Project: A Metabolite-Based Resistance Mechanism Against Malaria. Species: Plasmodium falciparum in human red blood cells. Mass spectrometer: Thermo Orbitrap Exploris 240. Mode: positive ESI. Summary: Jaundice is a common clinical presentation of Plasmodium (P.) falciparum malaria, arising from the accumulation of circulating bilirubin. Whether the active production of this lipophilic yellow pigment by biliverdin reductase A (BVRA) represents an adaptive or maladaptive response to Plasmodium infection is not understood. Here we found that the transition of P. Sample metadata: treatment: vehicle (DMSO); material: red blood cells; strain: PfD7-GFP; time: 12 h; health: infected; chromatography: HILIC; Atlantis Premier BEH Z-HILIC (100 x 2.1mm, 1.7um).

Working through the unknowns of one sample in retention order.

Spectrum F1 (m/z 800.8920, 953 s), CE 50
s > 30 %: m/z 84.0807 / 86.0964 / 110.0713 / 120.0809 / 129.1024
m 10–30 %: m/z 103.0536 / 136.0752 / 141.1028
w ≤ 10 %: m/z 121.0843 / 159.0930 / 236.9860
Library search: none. Formula: undetermined. Low-mass fragments fit 136.0752 C8H10NO+, 129.1024 C6H13N2O+, 120.0809 C8H10N+, 110.0713 C5H8N3+, 86.0964 C5H12N+, 84.0807 C5H10N+.

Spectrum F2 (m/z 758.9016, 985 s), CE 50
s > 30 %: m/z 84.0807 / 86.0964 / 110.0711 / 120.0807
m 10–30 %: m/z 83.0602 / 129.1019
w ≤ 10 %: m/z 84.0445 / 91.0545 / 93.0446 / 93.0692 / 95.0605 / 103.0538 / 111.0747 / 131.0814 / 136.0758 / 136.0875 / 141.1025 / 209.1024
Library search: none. Formula: undetermined. Low-mass fragments fit 141.1025 C7H13N2O+, 136.0758 C8H10NO+, 131.0814 C5H11N2O2+, 129.1019 C6H13N2O+, 120.0807 C8H10N+, 110.0711 C5H8N3+, 103.0538 C8H7+, 95.0605 C5H7N2+, 93.0446 C5H5N2+, 86.0964 C5H12N+, 84.0807 C5H10N+, 84.0445 C4H6NO+, 83.0602 C4H7N2+. The spectrum may be mixed.

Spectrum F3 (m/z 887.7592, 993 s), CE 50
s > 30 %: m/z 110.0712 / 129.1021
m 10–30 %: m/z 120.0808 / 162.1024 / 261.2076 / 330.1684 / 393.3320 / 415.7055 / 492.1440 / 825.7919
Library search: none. Formula: undetermined. Low-mass fragments fit 162.1024 C9H12N3+, 129.1021 C6H13N2O+, 120.0808 C8H10N+, 110.0712 C5H8N3+.

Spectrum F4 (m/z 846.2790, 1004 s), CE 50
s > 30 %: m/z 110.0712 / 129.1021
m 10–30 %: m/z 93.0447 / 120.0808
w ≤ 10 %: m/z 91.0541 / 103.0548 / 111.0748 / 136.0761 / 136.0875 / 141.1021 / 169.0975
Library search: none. Formula: undetermined. Low-mass fragments fit 169.0975 C8H13N2O2+, 141.1021 C7H13N2O+, 136.0761 C8H10NO+, 129.1021 C6H13N2O+, 120.0808 C8H10N+, 110.0712 C5H8N3+, 93.0447 C5H5N2+. The spectrum may be mixed.

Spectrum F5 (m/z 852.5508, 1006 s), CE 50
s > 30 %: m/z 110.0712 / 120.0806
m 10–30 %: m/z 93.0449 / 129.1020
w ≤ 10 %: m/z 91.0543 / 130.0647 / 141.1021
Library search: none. Formula: undetermined. Low-mass fragments fit 141.1021 C7H13N2O+, 130.0647 C9H8N+, 129.1020 C6H13N2O+, 120.0806 C8H10N+, 110.0712 C5H8N3+, 93.0449 C5H5N2+, 91.0543 C7H7+. The spectrum may be mixed.

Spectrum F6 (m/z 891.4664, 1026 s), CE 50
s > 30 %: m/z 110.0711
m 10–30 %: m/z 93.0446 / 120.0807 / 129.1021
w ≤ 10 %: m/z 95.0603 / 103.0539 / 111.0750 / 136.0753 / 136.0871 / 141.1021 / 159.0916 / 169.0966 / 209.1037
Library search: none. Formula: undetermined. Low-mass fragments fit 169.0966 C8H13N2O2+, 141.1021 C7H13N2O+, 136.0753 C8H10NO+, 129.1021 C6H13N2O+, 120.0807 C8H10N+, 110.0711 C5H8N3+, 93.0446 C5H5N2+. The spectrum may be mixed.

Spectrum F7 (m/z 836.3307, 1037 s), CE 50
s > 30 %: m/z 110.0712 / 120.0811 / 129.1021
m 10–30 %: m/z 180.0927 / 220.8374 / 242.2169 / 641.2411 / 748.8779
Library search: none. Formula: undetermined. Low-mass fragments fit 129.1021 C6H13N2O+, 120.0811 C8H10N+, 110.0712 C5H8N3+. The spectrum may be mixed.

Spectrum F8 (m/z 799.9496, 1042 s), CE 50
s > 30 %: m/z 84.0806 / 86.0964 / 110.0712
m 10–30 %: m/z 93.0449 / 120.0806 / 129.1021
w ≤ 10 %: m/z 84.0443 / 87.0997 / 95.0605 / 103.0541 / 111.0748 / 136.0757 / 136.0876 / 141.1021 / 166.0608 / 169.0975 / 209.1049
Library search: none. Formula: undetermined. Low-mass fragments fit 169.0975 C8H13N2O2+, 141.1021 C7H13N2O+, 136.0757 C8H10NO+, 129.1021 C6H13N2O+, 120.0806 C8H10N+, 110.0712 C5H8N3+, 103.0541 C8H7+, 95.0605 C5H7N2+, 93.0449 C5H5N2+, 86.0964 C5H12N+, 84.0806 C5H10N+, 84.0443 C4H6NO+. The spectrum may be mixed.

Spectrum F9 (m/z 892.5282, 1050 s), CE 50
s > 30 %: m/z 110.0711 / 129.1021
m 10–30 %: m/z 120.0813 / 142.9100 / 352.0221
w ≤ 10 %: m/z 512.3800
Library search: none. Formula: undetermined. Low-mass fragments fit 129.1021 C6H13N2O+, 110.0711 C5H8N3+.
